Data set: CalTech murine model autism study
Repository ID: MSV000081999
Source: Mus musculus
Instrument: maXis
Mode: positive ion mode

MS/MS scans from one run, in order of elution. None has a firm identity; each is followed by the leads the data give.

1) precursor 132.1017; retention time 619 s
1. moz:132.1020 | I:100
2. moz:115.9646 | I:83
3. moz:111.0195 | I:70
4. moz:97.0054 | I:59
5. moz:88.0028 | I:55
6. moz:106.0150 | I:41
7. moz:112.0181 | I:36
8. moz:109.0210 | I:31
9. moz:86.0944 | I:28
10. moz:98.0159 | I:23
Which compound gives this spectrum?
Ion formula C6H14NO2+; adduct and structure open. Much of the strong signal is not assigned to this ion.

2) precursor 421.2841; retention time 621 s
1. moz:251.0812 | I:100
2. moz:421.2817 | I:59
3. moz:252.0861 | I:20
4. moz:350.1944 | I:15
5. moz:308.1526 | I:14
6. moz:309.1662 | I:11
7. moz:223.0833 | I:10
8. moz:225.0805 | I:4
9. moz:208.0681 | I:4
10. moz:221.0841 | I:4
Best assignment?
Ion formula probably C27H37N2O2+. A better scan would help confirm this. (p = 0.73).
Candidates for C27H36N2O2 [M+H]+, with the chance of each: 1-(2-ethylhexylamino)-4-(pentylamino)anthracene-9,10-dione, CCCCCNc1ccc(NCC(CC)CCCC)c2c1C(=O)c1ccccc1C2=O: 0.09 | CCCCC(CC)CNc1ccc(NCCC(C)C)c2c1C(=O)c1ccccc1C2=O: 0.05 | other: 0.86

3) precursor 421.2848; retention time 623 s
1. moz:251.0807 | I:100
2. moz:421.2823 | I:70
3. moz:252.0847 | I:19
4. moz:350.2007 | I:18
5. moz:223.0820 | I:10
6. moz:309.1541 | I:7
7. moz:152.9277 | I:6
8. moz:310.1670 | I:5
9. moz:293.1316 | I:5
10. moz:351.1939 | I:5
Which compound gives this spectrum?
C27H37N2O2+; most likely C27H36N2O2 as [M+H]+. No structure assigned. Likely class: Anthracenes. (p = 0.83).
Candidates for C27H36N2O2 [M+H]+, with the chance of each: 1-(2-ethylhexylamino)-4-(pentylamino)anthracene-9,10-dione, CCCCCNc1ccc(NCC(CC)CCCC)c2c1C(=O)c1ccccc1C2=O: 0.38 | CCCCC(CC)CNc1ccc(NCCC(C)C)c2c1C(=O)c1ccccc1C2=O: 0.14 | other: 0.48

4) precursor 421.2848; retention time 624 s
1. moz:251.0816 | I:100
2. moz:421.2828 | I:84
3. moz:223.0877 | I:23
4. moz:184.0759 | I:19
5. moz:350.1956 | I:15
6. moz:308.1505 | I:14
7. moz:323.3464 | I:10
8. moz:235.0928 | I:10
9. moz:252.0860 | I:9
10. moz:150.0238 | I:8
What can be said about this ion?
Fragment formulas: 251.0816 C15H11N2O2+, 184.0759 C12H10NO+. C27H37N2O2+; most likely C27H36N2O2 as [M+H]+. No structure assigned. (p = 0.75).
Candidates for C27H36N2O2 [M+H]+, with the chance of each: 1-(2-ethylhexylamino)-4-(pentylamino)anthracene-9,10-dione, CCCCCNc1ccc(NCC(CC)CCCC)c2c1C(=O)c1ccccc1C2=O: 0.14 | CCCCC(CC)CNc1ccc(NCCC(C)C)c2c1C(=O)c1ccccc1C2=O: 0.08 | other: 0.78

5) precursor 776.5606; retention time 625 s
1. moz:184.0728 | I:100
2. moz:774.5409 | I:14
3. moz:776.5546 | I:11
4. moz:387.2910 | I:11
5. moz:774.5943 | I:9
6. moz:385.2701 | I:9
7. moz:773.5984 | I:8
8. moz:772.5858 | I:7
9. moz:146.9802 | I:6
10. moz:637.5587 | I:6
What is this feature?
C45H79NO7P+; most likely C45H78NO7P as [M+H]+. No structure assigned. (p = 0.89)

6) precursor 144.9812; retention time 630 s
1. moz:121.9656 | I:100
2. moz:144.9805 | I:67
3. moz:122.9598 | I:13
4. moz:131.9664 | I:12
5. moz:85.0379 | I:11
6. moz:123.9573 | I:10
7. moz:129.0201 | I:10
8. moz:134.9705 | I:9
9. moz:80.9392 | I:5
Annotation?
Likely inorganic or metal-containing ion. A better scan would help confirm this. (p = 0.67)

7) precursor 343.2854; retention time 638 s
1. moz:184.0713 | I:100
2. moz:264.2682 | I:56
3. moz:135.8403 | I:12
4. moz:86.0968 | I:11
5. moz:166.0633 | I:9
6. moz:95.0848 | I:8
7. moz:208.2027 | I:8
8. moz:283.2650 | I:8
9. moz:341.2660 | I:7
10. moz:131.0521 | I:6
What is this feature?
Low-mass fragments fit 95.0848 C7H11+, 86.0968 C5H12N+.

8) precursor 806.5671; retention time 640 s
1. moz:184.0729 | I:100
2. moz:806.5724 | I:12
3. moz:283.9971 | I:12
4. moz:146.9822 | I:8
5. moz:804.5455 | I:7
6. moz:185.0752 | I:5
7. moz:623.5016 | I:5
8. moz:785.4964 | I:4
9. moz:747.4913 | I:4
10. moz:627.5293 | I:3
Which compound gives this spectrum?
C46H81NO8P+; most likely C46H80NO8P as [M+H]+. No structure assigned. Likely class: Glycerophospholipids. A better scan would help confirm this. (p = 0.85)

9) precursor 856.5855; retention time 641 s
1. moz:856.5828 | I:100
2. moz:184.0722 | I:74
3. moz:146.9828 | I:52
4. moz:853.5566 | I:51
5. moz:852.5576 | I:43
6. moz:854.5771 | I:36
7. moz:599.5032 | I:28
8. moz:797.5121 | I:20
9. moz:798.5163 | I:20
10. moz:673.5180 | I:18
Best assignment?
Fragment formulas: 797.5121 C47H74O8P+, 673.5180 C45H69O4+, 184.0722 C5H15NO4P+, 146.9828 C4H4O4P+. A weak lead: PC 42:9, C50H82NO8P, [M+H]+. (p = 0.65)

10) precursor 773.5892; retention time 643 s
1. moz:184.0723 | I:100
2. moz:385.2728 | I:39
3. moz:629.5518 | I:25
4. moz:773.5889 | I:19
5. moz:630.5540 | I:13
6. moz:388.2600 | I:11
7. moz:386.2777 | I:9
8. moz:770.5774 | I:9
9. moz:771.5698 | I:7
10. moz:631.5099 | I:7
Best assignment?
Ion formula probably C43H83NO8P+.

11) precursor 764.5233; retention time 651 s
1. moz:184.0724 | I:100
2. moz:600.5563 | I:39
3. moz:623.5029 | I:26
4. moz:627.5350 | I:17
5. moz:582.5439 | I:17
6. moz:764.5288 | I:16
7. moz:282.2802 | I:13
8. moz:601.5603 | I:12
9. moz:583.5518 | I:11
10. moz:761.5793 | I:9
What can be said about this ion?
Fragments: 627.5350 C41H71O4+, 623.5029 C41H67O4+, 184.0724 C5H15NO4P+. Ion formula probably C43H75NO8P+. (p = 0.59)

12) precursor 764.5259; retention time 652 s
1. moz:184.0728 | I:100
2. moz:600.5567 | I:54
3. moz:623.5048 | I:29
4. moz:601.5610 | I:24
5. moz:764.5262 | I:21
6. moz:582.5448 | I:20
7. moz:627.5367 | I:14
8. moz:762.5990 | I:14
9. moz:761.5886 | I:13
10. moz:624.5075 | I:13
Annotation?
Ion formula probably C43H75NO8P+.

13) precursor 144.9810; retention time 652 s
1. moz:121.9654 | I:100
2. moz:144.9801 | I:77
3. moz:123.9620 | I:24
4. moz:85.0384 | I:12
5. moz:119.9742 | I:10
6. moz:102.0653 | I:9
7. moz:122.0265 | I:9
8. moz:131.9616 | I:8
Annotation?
Likely inorganic or metal-containing ion. (p = 0.80)

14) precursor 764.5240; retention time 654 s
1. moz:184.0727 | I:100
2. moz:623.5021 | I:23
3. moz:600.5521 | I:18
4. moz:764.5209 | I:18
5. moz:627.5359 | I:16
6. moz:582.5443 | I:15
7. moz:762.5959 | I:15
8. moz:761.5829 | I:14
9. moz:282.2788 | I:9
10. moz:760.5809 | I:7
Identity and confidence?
Fragments: 623.5021 C41H67O4+, 282.2788 C18H36NO+, 184.0727 C5H15NO4P+. Ion formula probably C43H75NO8P+. (p = 0.59)

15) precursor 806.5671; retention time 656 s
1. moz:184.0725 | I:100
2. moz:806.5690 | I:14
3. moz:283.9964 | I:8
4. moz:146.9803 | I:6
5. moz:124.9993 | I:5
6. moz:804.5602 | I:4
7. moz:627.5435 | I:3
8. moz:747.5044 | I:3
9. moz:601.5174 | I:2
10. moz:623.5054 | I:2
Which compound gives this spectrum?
Peaks explained: 184.0725 C5H15NO4P+, 124.9993 C2H6O4P+. C46H81NO8P+; most likely C46H80NO8P as [M+H]+. No structure assigned. (p = 0.90)
